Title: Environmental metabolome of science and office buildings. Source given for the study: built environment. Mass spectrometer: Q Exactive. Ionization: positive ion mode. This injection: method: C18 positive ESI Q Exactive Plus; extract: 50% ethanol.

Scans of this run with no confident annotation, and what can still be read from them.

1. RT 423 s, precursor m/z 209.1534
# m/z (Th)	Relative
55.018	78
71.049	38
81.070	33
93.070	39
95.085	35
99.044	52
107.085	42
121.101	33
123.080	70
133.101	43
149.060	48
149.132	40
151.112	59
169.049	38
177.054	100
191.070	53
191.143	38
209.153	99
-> Composition C13H21O2+; not identified further. Estimated probability 1.00.
Peak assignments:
- m/z 55.018 C3H3O+
- m/z 71.049 C4H7O+
- m/z 81.070 C6H9+
- m/z 93.070 C7H9+
- m/z 95.085 C7H11+
- m/z 99.044 C5H7O2+
- m/z 107.085 C8H11+
- m/z 123.080 C8H11O+
- m/z 133.101 C10H13+
- m/z 149.132 C11H17+
- m/z 151.112 C10H15O+
- m/z 191.143 C13H19O+
- m/z 209.153 C13H21O2+ (precursor)

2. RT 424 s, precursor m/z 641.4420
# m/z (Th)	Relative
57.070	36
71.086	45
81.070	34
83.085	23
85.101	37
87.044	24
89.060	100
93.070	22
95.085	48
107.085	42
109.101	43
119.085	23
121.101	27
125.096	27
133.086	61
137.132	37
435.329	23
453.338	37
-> Ion formula probably C39H61O7+. Estimated probability 0.59.
Peak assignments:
- m/z 57.070 C4H9+
- m/z 71.086 C5H11+
- m/z 81.070 C6H9+
- m/z 83.085 C6H11+
- m/z 85.101 C6H13+
- m/z 87.044 C4H7O2+
- m/z 93.070 C7H9+
- m/z 95.085 C7H11+
- m/z 107.085 C8H11+
- m/z 109.101 C8H13+
- m/z 119.085 C9H11+
- m/z 137.132 C10H17+

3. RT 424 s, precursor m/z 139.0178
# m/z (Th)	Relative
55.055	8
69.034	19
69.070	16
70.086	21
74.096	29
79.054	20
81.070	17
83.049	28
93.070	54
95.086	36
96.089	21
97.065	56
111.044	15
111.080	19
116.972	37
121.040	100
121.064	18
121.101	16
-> By mass alone: 55.055 C4H7+. No confident formula. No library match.

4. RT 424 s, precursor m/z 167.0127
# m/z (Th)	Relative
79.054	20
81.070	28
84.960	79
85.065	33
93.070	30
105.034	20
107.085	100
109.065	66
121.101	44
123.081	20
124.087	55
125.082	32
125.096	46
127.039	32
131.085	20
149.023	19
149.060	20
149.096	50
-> Probably not a sample metabolite as such: calcium adduct ion, CaC5H7N2O2+. A better scan would help confirm this. Estimated probability 0.87.

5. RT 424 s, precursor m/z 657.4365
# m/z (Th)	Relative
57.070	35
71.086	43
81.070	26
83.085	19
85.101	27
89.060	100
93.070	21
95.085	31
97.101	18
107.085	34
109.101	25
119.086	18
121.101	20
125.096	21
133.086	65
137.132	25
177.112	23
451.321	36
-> Formula candidates: C39H61O8+ (100% of fragment height). Top candidate: [M+H]+ of C39H60O8. Assuming C39H61O8+: fragments: 451.321 C30H43O3+, 137.132 C10H17+, 119.086 C9H11+, 109.101 C8H13+, 107.085 C8H11+, 97.101 C7H13+, 95.085 C7H11+, 93.070 C7H9+, 85.101 C6H13+, 83.085 C6H11+, 81.070 C6H9+, 71.086 C5H11+, 57.070 C4H9+. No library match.

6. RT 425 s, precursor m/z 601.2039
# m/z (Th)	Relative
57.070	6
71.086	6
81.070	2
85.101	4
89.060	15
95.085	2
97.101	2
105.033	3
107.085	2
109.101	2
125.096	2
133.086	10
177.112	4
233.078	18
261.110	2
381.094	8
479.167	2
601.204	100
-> Ion C32H34NaO10+, likely [M+Na]+ of C32H34O10; structure open. This ion alone may not settle the call. Estimated probability 0.79.
Peak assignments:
- m/z 57.070 C4H9+
- m/z 71.086 C5H11+
- m/z 81.070 C6H9+
- m/z 85.101 C6H13+
- m/z 89.060 C4H9O2+
- m/z 95.085 C7H11+
- m/z 97.101 C7H13+
- m/z 105.033 C7H5O+
- m/z 107.085 C8H11+
- m/z 109.101 C8H13+
- m/z 133.086 C6H13O3+
- m/z 177.112 C8H17O4+
- m/z 233.078 C11H14NaO4+
- m/z 261.110 C13H18NaO4+
- m/z 381.094 C19H18NaO7+
- m/z 479.167 C25H28NaO8+
- m/z 601.204 C32H34NaO10+ (precursor)

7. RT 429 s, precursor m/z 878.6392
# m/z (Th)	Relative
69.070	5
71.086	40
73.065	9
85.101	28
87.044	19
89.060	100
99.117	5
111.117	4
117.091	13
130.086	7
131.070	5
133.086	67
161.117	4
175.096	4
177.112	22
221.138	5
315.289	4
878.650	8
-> [M+NH4]+ of C43H88O16; a weak lead is CCCCCCCCCCCCCOCCOCCOCCOCCOCCOCCOCCOCCOCCOCCOCCOCCOCCOCCOCCO or something close to it. Estimated probability 0.51.
Peak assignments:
- m/z 69.070 C5H9+
- m/z 71.086 C5H11+
- m/z 73.065 C4H9O+
- m/z 85.101 C6H13+
- m/z 87.044 C4H7O2+
- m/z 89.060 C4H9O2+
- m/z 99.117 C7H15+
- m/z 111.117 C8H15+
- m/z 117.091 C6H13O2+
- m/z 131.070 C6H11O3+
- m/z 133.086 C6H13O3+
- m/z 161.117 C8H17O3+
- m/z 177.112 C8H17O4+
- m/z 221.138 C10H21O5+
- m/z 315.289 C19H39O3+
- m/z 878.650 C43H92NO16+ (precursor)
Possible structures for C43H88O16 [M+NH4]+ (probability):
- 28% CCCCCCCCCCCCCOCCOCCOCCOCCOCCOCCOCCOCCOCCOCCOCCOCCOCCOCCOCCO
- 7% CC(C)CCCCCCCCCCOCCOCCOCCOCCOCCOCCOCCOCCOCCOCCOCCOCCOCCOCCOCCO
- 65% not listed

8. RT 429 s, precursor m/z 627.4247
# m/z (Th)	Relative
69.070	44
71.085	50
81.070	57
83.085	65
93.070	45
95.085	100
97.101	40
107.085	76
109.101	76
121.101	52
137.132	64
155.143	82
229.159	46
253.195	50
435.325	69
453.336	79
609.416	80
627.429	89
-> By mass alone: 155.143 C10H19O+, 137.132 C10H17+, 109.101 C8H13+, 107.085 C8H11+, 97.101 C7H13+, 95.085 C7H11+, 93.070 C7H9+, 83.085 C6H11+, 81.070 C6H9+, 71.085 C5H11+, 69.070 C5H9+. No confident formula. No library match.
